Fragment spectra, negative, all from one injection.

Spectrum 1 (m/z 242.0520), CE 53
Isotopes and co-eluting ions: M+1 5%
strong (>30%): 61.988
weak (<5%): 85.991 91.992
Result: Losses from the precursor: C6H12O6 to 61.988. Ranked ion formulas (unconfirmed): C6H12NO9-, score 0.50. RT 9.4 min.

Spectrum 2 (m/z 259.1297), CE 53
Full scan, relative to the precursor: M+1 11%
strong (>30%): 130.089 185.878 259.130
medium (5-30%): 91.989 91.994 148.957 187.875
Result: The ion is C11H19N2O5-. A better scan would help confirm this. RT 9.4 min.

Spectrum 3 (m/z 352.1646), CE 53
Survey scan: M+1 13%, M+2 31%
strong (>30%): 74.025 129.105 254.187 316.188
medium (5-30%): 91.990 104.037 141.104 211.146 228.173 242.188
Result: C14H27ClN3O5-; most likely C14H27N3O5 as [M+Cl]-. No structure assigned. This ion alone may not settle the call. Estimated probability 0.85. RT 9.4 min.
Assigned peaks: 316.188 C14H26N3O5- loss of HCl | 242.188 C12H24N3O2- loss of C2H3ClO3 | 211.146 C11H19N2O2- loss of C3H8ClNO3 | 141.104 C7H13N2O- | 91.990 C2H3ClNO- | 74.025 C2H4NO2-

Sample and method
Organism or sample type: Mus musculus
Acquired on: Thermo Q Exactive Orbitrap
Sample metadata: dose: 3 µg per mouse; treatment: intracerebroventricular leptin; material: duodenum intestinal content; time: 4 h after injection; treatment group: Leptin; chromatography: HILIC; Merck SeQuant ZIC-HILIC (150 x 2.1 mm, 5 µm)
Dataset: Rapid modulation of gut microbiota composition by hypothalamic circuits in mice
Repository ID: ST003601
